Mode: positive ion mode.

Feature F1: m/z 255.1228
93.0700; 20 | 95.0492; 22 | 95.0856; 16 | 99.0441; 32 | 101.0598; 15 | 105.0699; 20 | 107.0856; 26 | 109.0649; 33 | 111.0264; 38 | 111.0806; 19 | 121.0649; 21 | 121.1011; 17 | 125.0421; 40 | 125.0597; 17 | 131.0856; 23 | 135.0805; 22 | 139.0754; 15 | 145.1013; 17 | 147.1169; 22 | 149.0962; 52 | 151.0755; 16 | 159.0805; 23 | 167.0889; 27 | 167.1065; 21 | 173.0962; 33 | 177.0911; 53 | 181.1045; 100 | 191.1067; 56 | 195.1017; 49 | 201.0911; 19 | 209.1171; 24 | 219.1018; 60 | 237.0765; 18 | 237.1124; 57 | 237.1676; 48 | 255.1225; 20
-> C13H19O5+; most likely C13H18O5 as [M+H]+. No structure assigned. Estimated probability 0.83. RT 3.3 min.
Assigned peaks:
255.1225 precursor
237.1124 C13H17O4+ (loss of H2O)
219.1018 C13H15O3+ (loss of 2 H2O)
209.1171 C12H17O3+ (loss of CH2O2)
201.0911 C13H13O2+ (loss of 3 H2O)
195.1017 C11H15O3+ (loss of C2H4O2)
191.1067 C12H15O2+ (loss of CH2O2 + H2O)
177.0911 C11H13O2+ (loss of C2H6O3)
173.0962 C12H13O+ (loss of CH6O4)
167.1065 C10H15O2+ (loss of C3H4O3)
159.0805 C11H11O+ (loss of C2H8O4)
151.0755 C9H11O2+
147.1169 C11H15+
145.1013 C11H13+
139.0754 C8H11O2+
131.0856 C10H11+
125.0597 C7H9O2+
121.0649 C8H9O+
111.0806 C7H11O+
109.0649 C7H9O+
107.0856 C8H11+
105.0699 C8H9+
101.0598 C5H9O2+
99.0441 C5H7O2+
95.0856 C7H11+
95.0492 C6H7O+
93.0700 C7H9+
Candidates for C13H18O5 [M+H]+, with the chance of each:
CC1CCC2CC(=O)OC3OC4CCC1C23OO4 (0.09)
CC12CCC3CCCC4CC(=O)OC(O1)C34OO2 (0.08)
O=C(O)CC1CCC2OCC34CCC2(CC3O4)O1 (0.05)
not listed (0.78)

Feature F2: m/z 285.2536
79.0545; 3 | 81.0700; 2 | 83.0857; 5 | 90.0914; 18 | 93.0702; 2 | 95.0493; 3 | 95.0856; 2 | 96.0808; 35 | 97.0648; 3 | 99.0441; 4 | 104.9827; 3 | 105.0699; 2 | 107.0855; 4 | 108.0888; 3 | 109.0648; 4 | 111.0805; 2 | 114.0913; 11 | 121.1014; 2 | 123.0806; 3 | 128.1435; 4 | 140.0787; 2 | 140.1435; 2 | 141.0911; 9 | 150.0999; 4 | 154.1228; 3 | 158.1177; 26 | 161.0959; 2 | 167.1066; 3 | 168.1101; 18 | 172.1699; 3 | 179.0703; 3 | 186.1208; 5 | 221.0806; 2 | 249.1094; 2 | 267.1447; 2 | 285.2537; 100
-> Tentative composition C16H33N2O2+. Estimated probability 0.53. RT 2.0 min.
Assigned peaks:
285.2537 precursor
172.1699 C10H22NO+
158.1177 C8H16NO2+
154.1228 C9H16NO+
141.0911 C8H13O2+
140.1435 C9H18N+
128.1435 C8H18N+
114.0913 C6H12NO+
111.0805 C7H11O+
109.0648 C7H9O+
107.0855 C8H11+
105.0699 C8H9+
99.0441 C5H7O2+
97.0648 C6H9O+
96.0808 C6H10N+
95.0856 C7H11+
95.0493 C6H7O+
93.0702 C7H9+
90.0914 C4H12NO+
83.0857 C6H11+
81.0700 C6H9+
79.0545 C6H7+

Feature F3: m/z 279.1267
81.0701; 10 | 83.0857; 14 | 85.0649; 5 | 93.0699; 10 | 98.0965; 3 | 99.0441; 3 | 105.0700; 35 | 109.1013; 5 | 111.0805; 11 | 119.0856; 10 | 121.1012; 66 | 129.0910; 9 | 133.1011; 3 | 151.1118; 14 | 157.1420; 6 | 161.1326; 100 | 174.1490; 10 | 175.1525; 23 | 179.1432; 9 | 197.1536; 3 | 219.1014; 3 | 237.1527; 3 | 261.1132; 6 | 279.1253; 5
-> By mass alone: 161.1326 C12H17+, 151.1118 C10H15O+, 129.0910 C7H13O2+, 119.0856 C9H11+, 111.0805 C7H11O+, 105.0700 C8H9+, 93.0699 C7H9+, 85.0649 C5H9O+, 83.0857 C6H11+, 81.0701 C6H9+. Formula: undetermined. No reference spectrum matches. RT 3.7 min.

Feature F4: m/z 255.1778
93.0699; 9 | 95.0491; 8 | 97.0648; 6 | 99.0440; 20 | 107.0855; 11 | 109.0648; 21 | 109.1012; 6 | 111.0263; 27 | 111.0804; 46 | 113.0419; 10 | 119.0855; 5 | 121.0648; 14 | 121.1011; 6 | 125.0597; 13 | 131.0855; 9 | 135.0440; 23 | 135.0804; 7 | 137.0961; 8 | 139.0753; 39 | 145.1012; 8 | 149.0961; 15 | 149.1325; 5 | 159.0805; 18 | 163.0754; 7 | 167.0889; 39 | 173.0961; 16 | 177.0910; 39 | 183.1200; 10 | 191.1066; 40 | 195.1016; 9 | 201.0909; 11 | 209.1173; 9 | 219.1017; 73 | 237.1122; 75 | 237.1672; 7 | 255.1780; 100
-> By mass alone: 149.1325 C11H17+, 137.0961 C9H13O+, 111.0804 C7H11O+, 109.1012 C8H13+, 109.0648 C7H9O+, 107.0855 C8H11+, 97.0648 C6H9O+, 95.0491 C6H7O+, 93.0699 C7H9+. Formula: undetermined. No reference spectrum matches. RT 4.0 min.

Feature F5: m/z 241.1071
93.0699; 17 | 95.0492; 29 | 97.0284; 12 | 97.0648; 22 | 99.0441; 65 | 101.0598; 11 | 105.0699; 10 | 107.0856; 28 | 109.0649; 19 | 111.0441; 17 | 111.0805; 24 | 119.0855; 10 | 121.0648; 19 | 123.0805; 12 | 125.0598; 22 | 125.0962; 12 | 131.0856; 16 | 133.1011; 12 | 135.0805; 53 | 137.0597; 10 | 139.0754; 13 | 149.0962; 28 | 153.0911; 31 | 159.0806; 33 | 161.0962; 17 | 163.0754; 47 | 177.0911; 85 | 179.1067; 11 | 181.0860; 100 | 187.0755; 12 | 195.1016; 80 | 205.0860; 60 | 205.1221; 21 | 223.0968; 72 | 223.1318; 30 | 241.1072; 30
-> C12H17O5+; most likely C12H16O5 as [M+H]+. No structure assigned. A better scan would help confirm this. Estimated probability 0.76. RT 3.3 min.
Assigned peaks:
241.1072 precursor
223.0968 C12H15O4+ (loss of H2O)
205.0860 C12H13O3+ (loss of 2 H2O)
195.1016 C11H15O3+ (loss of CH2O2)
187.0755 C12H11O2+ (loss of 3 H2O)
181.0860 C10H13O3+ (loss of C2H4O2)
179.1067 C11H15O2+ (loss of CH2O3)
177.0911 C11H13O2+ (loss of CH2O2 + H2O)
163.0754 C10H11O2+ (loss of C2H6O3)
161.0962 C11H13O+ (loss of CH4O4)
159.0806 C11H11O+ (loss of CH6O4)
153.0911 C9H13O2+ (loss of C3H4O3)
139.0754 C8H11O2+
137.0597 C8H9O2+
131.0856 C10H11+
125.0962 C8H13O+
125.0598 C7H9O2+
121.0648 C8H9O+
119.0855 C9H11+
111.0805 C7H11O+
111.0441 C6H7O2+
109.0649 C7H9O+
107.0856 C8H11+
105.0699 C8H9+
101.0598 C5H9O2+
99.0441 C5H7O2+
97.0648 C6H9O+
97.0284 C5H5O2+
95.0492 C6H7O+
93.0699 C7H9+

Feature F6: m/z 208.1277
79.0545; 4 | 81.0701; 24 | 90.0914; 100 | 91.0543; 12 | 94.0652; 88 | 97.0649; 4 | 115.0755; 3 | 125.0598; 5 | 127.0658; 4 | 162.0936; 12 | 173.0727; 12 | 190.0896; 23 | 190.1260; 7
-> By mass alone: 90.0914 C4H12NO+. Formula: undetermined. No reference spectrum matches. RT 1.8 min.

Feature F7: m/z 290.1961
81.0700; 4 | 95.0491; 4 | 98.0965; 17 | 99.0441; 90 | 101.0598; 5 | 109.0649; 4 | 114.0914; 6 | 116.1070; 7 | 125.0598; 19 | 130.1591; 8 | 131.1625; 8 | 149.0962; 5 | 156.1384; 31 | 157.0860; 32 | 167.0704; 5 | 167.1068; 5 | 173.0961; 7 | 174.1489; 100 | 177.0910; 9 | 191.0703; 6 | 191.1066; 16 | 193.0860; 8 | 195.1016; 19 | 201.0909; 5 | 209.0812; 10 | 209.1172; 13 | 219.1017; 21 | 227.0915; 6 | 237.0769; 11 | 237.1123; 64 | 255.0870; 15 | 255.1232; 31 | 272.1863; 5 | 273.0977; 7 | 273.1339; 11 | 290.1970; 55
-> Ion formula C14H28NO5+; adduct and structure open. A better scan would help confirm this. Estimated probability 0.95. RT 2.1 min.
Assigned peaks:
290.1970 precursor
272.1863 C14H26NO4+ (loss of H2O)
209.1172 C12H17O3+ (loss of C2H11NO2)
195.1016 C11H15O3+ (loss of C3H13NO2)
191.1066 C12H15O2+ (loss of C2H13NO3)
177.0910 C11H13O2+
174.1489 C9H20NO2+
173.0961 C12H13O+
157.0860 C8H13O3+
156.1384 C9H18NO+
130.1591 C8H20N+
125.0598 C7H9O2+
116.1070 C6H14NO+
114.0914 C6H12NO+
109.0649 C7H9O+
101.0598 C5H9O2+
99.0441 C5H7O2+
98.0965 C6H12N+
81.0700 C6H9+

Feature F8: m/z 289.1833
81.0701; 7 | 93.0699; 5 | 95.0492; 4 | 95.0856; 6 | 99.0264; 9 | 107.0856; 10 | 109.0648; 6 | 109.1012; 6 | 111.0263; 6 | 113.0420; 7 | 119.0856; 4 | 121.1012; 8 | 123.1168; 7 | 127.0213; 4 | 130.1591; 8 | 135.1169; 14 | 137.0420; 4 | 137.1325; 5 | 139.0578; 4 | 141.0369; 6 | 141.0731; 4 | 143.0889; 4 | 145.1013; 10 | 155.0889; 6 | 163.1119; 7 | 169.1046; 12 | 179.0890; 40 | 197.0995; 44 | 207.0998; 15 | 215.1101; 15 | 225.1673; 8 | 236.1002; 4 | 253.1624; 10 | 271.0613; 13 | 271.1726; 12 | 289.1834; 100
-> Mass differences fit H2O to 271.1726, 2 H2O to 253.1624, CH2O2 + H2O to 225.1673. By mass alone: 137.1325 C10H17+, 123.1168 C9H15+, 109.1012 C8H13+, 95.0856 C7H11+, 81.0701 C6H9+. Formula: undetermined. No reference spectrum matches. RT 2.4 min.

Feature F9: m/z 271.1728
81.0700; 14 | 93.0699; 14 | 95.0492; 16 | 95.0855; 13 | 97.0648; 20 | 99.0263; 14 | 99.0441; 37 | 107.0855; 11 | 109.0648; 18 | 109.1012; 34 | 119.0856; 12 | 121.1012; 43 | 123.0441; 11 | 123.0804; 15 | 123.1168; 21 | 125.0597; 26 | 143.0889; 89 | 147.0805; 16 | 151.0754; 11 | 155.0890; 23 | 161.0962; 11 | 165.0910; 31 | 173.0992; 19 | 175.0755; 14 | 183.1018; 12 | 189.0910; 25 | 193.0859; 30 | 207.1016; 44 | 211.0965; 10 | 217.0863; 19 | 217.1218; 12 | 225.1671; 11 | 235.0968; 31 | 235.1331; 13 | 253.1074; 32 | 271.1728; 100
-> Mass differences fit CH2O2 to 225.1671. By mass alone: 125.0597 C7H9O2+, 123.1168 C9H15+, 109.1012 C8H13+, 109.0648 C7H9O+, 107.0855 C8H11+, 99.0441 C5H7O2+, 97.0648 C6H9O+, 95.0855 C7H11+, 95.0492 C6H7O+, 93.0699 C7H9+, 81.0700 C6H9+. Formula: undetermined. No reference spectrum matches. RT 4.0 min.

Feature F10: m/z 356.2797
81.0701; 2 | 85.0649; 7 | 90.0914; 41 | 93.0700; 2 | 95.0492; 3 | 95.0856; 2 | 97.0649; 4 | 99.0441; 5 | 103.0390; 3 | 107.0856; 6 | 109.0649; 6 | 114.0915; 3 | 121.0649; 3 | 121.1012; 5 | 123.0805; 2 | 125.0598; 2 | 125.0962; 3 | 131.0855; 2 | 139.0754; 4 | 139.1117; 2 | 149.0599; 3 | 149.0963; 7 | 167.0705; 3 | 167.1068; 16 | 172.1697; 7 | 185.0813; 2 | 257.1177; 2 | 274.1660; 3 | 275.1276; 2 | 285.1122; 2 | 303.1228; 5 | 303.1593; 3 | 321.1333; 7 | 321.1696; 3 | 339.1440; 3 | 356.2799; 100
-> Tentative composition C20H38NO4+. Estimated probability 0.84. RT 4.3 min.
Assigned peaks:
356.2799 precursor
185.0813 C9H13O4+
172.1697 C10H22NO+
167.1068 C10H15O2+
167.0705 C9H11O3+
149.0599 C9H9O2+
139.1117 C9H15O+
139.0754 C8H11O2+
131.0855 C10H11+
125.0962 C8H13O+
125.0598 C7H9O2+
121.0649 C8H9O+
114.0915 C6H12NO+
109.0649 C7H9O+
107.0856 C8H11+
103.0390 C4H7O3+
99.0441 C5H7O2+
97.0649 C6H9O+
95.0856 C7H11+
95.0492 C6H7O+
93.0700 C7H9+
90.0914 C4H12NO+
85.0649 C5H9O+
81.0701 C6H9+

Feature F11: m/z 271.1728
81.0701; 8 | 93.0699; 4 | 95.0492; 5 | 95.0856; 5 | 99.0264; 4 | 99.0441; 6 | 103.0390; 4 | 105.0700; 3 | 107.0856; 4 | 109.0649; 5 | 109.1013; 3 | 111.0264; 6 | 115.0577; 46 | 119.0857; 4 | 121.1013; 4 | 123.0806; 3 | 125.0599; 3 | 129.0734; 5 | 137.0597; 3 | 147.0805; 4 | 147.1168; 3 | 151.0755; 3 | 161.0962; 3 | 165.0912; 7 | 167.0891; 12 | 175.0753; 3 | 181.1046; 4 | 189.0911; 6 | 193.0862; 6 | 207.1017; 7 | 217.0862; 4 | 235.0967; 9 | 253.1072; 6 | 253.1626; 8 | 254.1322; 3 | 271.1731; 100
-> Tentative composition C15H27O2S+. Estimated probability 0.55. RT 2.6 min.
Assigned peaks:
271.1731 precursor
253.1626 C15H25OS+ (loss of H2O)
181.1046 C11H17S+ (loss of C4H10O2)
167.0891 C10H15S+
165.0912 C10H13O2+
151.0755 C9H11O2+
147.1168 C11H15+
147.0805 C10H11O+
137.0597 C8H9O2+
129.0734 C7H13S+
125.0599 C7H9O2+
119.0857 C9H11+
115.0577 C6H11S+
111.0264 C6H7S+
109.1013 C8H13+
109.0649 C7H9O+
107.0856 C8H11+
105.0700 C8H9+
99.0441 C5H7O2+
99.0264 C5H7S+
95.0856 C7H11+
95.0492 C6H7O+
93.0699 C7H9+
81.0701 C6H9+

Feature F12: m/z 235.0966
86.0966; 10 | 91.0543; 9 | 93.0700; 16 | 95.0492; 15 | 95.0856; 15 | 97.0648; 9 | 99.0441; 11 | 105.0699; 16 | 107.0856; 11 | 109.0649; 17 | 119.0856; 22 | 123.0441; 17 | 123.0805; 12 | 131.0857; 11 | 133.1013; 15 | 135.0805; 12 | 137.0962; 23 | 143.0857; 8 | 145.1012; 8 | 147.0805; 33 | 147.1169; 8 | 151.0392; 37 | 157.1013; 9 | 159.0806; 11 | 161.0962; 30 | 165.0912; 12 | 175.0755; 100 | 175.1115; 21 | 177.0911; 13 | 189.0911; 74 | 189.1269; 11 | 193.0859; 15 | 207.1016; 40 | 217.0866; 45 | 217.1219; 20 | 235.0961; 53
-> Mass differences fit H2O to 217.0866, CO to 207.1016, CH2O2 to 189.0911, C2H4O2 to 175.0755. By mass alone: 165.0912 C10H13O2+, 157.1013 C12H13+, 147.1169 C11H15+, 145.1012 C11H13+, 143.0857 C11H11+, 137.0962 C9H13O+, 131.0857 C10H11+, 123.0441 C7H7O2+, 119.0856 C9H11+, 109.0649 C7H9O+, 107.0856 C8H11+, 105.0699 C8H9+, 99.0441 C5H7O2+, 97.0648 C6H9O+, 95.0856 C7H11+, 95.0492 C6H7O+, 93.0700 C7H9+, 91.0543 C7H7+, 86.0966 C5H12N+. Formula: undetermined. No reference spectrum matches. RT 3.9 min.

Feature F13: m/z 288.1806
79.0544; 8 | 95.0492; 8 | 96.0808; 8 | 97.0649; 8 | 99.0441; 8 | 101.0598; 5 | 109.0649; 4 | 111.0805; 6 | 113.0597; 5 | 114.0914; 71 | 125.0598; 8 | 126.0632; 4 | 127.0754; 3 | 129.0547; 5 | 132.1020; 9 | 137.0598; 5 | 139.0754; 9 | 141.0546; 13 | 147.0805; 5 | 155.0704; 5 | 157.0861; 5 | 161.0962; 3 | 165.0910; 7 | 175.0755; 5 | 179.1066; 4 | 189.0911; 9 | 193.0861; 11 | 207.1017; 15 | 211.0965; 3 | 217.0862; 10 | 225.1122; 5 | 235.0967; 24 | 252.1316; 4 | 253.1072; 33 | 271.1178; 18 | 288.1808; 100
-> C14H26NO5+; most likely C14H25NO5 as [M+H]+. No structure assigned. Estimated probability 0.84. RT 3.0 min.
Assigned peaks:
288.1808 precursor
225.1122 C12H17O4+ (loss of C2H9NO)
211.0965 C11H15O4+ (loss of C3H11NO)
207.1017 C12H15O3+ (loss of C2H11NO2)
193.0861 C11H13O3+ (loss of C3H13NO2)
189.0911 C12H13O2+ (loss of C2H13NO3)
179.1066 C11H15O2+
175.0755 C11H11O2+
161.0962 C11H13O+
157.0861 C8H13O3+
155.0704 C8H11O3+
147.0805 C10H11O+
141.0546 C7H9O3+
139.0754 C8H11O2+
137.0598 C8H9O2+
132.1020 C6H14NO2+
129.0547 C6H9O3+
127.0754 C7H11O2+
125.0598 C7H9O2+
114.0914 C6H12NO+
113.0597 C6H9O2+
111.0805 C7H11O+
109.0649 C7H9O+
101.0598 C5H9O2+
99.0441 C5H7O2+
97.0649 C6H9O+
96.0808 C6H10N+
95.0492 C6H7O+
79.0544 C6H7+

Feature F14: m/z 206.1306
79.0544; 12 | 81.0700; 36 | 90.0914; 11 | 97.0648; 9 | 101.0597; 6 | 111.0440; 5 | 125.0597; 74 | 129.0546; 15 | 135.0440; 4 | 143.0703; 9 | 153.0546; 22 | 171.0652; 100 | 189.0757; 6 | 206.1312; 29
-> By mass alone: 97.0648 C6H9O+, 90.0914 C4H12NO+, 81.0700 C6H9+, 79.0544 C6H7+. Formula: undetermined. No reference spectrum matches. RT 1.5 min.

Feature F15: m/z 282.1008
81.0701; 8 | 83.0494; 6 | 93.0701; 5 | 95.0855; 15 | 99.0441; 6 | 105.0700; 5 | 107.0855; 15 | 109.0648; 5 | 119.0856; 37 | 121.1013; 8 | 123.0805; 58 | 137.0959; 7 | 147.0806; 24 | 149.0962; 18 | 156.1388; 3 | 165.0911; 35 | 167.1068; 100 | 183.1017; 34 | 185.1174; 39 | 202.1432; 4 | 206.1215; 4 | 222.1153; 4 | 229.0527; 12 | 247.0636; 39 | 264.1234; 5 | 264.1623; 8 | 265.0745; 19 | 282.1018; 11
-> C10H20NO6S+; most likely C10H16O6S as [M+NH4]+. No structure assigned. Estimated probability 0.85. RT 1.5 min.
Assigned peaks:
282.1018 precursor
265.0745 C10H17O6S+ (loss of NH3)
247.0636 C10H15O5S+ (loss of H2O + NH3)
229.0527 C10H13O4S+ (loss of 2 H2O + NH3)
185.1174 C10H17O3+ (loss of H3NO3S)
183.1017 C10H15O3+ (loss of H5NO3S)
147.0806 C10H11O+
137.0959 C9H13O+
119.0856 C9H11+
109.0648 C7H9O+
107.0855 C8H11+
105.0700 C8H9+
99.0441 C5H7O2+
95.0855 C7H11+
93.0701 C7H9+
83.0494 C5H7O+
81.0701 C6H9+

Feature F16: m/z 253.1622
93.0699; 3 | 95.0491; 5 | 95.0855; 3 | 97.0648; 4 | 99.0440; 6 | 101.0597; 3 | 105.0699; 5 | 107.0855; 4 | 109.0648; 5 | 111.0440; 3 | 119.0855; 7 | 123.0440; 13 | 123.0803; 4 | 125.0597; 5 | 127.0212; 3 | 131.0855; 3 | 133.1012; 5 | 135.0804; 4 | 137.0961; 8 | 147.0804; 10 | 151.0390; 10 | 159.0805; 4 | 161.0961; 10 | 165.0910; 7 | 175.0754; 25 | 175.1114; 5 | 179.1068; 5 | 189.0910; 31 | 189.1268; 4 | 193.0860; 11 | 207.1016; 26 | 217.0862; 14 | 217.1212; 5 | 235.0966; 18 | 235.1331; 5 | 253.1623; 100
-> By mass alone: 137.0961 C9H13O+, 119.0855 C9H11+, 109.0648 C7H9O+, 107.0855 C8H11+, 105.0699 C8H9+, 97.0648 C6H9O+, 95.0855 C7H11+, 95.0491 C6H7O+, 93.0699 C7H9+. Formula: undetermined. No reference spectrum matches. RT 3.9 min.

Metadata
Source given for the study: environmental samples
Mass spectrometer: Q Exactive
Study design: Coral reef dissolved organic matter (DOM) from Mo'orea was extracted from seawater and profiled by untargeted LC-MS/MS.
Method: Q Exactive LC-MS/MS, PPL extract
Material: seawater DOM (PPL extract)
Setting: coral reef, Mo'orea
Study: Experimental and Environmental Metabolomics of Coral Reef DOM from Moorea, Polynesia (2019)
